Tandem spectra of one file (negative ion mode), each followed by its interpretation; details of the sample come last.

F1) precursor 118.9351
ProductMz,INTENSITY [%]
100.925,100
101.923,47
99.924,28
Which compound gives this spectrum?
Likely inorganic or metal-containing ion. A better scan would help confirm this. The spectrum may be mixed. tR 7.6 min. Collision energy 21.5.

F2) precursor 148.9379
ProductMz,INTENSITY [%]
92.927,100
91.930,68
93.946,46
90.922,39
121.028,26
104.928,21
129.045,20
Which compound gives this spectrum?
Likely inorganic or metal-containing ion. The spectrum may be mixed. tR 7.6 min. Collision energy 21.5.

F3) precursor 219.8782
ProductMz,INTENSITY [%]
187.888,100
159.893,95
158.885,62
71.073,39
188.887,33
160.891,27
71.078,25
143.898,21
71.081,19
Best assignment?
Likely inorganic or metal-containing ion. The spectrum may be mixed. tR 7.6 min. Collision energy 21.5.

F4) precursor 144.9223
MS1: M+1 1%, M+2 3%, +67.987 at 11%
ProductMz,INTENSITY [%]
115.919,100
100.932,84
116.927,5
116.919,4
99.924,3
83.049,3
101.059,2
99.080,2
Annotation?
Likely inorganic or metal-containing ion. tR 7.6 min. Collision energy 21.5.

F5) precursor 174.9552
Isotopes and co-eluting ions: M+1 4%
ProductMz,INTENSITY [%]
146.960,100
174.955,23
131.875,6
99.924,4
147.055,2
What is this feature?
Likely inorganic or metal-containing ion. tR 7.6 min. Collision energy 21.5.

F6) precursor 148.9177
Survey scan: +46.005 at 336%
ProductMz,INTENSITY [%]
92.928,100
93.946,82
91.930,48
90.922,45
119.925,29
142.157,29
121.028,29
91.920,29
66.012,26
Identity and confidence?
Likely inorganic or metal-containing ion. tR 7.6 min. Collision energy 21.5.

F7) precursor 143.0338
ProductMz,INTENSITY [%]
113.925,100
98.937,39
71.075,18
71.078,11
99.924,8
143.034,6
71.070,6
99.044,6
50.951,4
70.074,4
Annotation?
Likely inorganic or metal-containing ion. The spectrum may be mixed. tR 7.6 min. Collision energy 21.5.

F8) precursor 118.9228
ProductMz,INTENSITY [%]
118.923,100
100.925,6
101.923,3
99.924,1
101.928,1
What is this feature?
Likely inorganic or metal-containing ion. tR 7.6 min. Collision energy 21.5.

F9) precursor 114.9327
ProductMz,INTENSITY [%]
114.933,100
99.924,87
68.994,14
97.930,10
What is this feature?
Likely inorganic or metal-containing ion. A better scan would help confirm this. tR 7.6 min. Collision energy 21.5.

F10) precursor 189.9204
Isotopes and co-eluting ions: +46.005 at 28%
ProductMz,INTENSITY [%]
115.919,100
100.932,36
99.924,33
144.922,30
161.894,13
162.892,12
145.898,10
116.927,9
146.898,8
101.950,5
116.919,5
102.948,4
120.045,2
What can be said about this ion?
Likely inorganic or metal-containing ion. tR 7.6 min. Collision energy 21.5.

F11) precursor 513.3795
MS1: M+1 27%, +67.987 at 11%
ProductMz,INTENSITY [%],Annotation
513.380,100,C29H53O7- precursor
269.249,45,C17H33O2-
261.134,36,C12H21O6-
125.096,35,
243.124,35,C12H19O5-
255.233,28,C16H31O2-
187.097,23,C9H15O4-
257.140,15,C13H21O5-
201.112,15,C10H17O4-
275.151,15,
183.102,15,C10H15O3-
156.894,12,
357.160,6,
408.185,5,
59.048,5,
187.789,5,
50.953,4,
What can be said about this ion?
Best ion formula, uncertain: C29H53O7-. tR 7.6 min. Collision energy 21.5.

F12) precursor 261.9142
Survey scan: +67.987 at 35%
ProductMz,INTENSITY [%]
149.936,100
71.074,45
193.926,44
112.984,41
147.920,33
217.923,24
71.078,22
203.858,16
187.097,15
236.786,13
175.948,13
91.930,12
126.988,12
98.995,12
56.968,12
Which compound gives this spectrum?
Likely inorganic or metal-containing ion. tR 7.7 min. Collision energy 21.5.

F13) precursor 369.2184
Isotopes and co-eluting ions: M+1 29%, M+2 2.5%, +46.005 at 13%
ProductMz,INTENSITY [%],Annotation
295.182,100,C19H23N2O- loss of C3H6O2
233.165,60,C14H21N2O- loss of C8H8O2
116.928,26,
290.746,22,
325.180,22,C21H25O3- loss of CH4N2
182.798,21,
267.963,21,
288.766,21,
191.856,21,
337.231,19,
178.135,18,
Identity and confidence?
Best ion formula, uncertain: C22H29N2O3-. A better scan would help confirm this. tR 7.7 min. Collision energy 21.5.

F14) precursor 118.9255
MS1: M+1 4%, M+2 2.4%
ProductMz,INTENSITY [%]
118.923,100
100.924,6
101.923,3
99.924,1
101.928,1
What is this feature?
Likely inorganic or metal-containing ion. tR 7.7 min. Collision energy 21.5.

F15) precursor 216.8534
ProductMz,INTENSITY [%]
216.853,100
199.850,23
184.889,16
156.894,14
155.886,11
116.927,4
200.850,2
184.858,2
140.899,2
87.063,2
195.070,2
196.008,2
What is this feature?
Likely inorganic or metal-containing ion. tR 7.7 min. Collision energy 21.5.

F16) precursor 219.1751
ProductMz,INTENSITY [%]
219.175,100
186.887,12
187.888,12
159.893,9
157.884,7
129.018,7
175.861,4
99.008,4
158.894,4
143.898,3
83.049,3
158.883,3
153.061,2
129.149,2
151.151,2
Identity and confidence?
Likely inorganic or metal-containing ion. A better scan would help confirm this. The spectrum may be mixed. tR 7.7 min. Collision energy 21.5.

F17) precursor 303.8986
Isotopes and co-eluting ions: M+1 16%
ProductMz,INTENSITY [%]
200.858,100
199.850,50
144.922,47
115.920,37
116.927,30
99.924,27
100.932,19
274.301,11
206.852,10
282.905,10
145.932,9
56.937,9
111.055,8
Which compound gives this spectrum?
Likely inorganic or metal-containing ion. tR 7.7 min. Collision energy 21.5.

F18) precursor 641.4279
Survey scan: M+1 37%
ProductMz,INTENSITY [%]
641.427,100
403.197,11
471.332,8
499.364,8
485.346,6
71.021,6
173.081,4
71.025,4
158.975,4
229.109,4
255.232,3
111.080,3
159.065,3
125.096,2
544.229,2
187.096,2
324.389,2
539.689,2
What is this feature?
Best ion formula, uncertain: C35H61O10-. tR 7.7 min. Collision energy 21.5.

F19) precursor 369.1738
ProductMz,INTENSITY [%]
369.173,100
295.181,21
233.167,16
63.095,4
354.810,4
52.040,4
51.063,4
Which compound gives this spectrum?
[M-H]- of C22H27ClN2O; best candidate, uncertain: Lorcainide, CC(C)N1CCC(N(C(=O)Cc2ccccc2)c2ccc(Cl)cc2)CC1. The spectrum may be mixed. tR 7.7 min. Collision energy 21.5.

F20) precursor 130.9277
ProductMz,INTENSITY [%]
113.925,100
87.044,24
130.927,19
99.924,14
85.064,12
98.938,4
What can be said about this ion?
Likely inorganic or metal-containing ion. tR 7.7 min. Collision energy 21.5.

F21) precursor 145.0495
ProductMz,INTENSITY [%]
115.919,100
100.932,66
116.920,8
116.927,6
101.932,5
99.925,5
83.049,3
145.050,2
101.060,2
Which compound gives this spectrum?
Likely inorganic or metal-containing ion. The spectrum may be mixed. tR 7.7 min. Collision energy 21.5.

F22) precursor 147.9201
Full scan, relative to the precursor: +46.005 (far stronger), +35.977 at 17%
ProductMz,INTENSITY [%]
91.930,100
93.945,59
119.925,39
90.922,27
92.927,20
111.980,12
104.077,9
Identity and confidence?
Likely inorganic or metal-containing ion. tR 7.7 min. Collision energy 21.5.

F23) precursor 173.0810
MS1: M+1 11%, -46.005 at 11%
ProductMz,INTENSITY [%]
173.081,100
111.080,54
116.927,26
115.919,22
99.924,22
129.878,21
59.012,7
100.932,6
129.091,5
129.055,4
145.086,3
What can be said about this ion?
Likely inorganic or metal-containing ion. A better scan would help confirm this. tR 7.7 min. Collision energy 21.5.

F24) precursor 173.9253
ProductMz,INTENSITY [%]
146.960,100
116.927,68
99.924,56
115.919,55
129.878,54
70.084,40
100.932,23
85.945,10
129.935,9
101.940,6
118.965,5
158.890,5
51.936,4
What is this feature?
Likely inorganic or metal-containing ion. tR 7.7 min. Collision energy 21.5.

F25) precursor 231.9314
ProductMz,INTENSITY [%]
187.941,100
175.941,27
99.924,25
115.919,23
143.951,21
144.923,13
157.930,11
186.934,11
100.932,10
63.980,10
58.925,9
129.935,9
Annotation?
Likely inorganic or metal-containing ion. tR 7.7 min. Collision energy 21.5.

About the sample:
Source: Solanum lycopersicum
Acquired on: Thermo Q Exactive Plus Orbitrap
Preparation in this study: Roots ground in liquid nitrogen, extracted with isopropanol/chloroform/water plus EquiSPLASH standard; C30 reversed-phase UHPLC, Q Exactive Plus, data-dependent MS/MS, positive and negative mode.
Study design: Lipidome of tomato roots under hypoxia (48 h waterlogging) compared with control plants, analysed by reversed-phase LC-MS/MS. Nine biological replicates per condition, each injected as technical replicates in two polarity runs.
Method: C30 reversed phase, negative mode
Treatment: control (no waterlogging)
Extract: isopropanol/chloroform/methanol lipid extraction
Material: roots
Strain: Moneymaker
Study: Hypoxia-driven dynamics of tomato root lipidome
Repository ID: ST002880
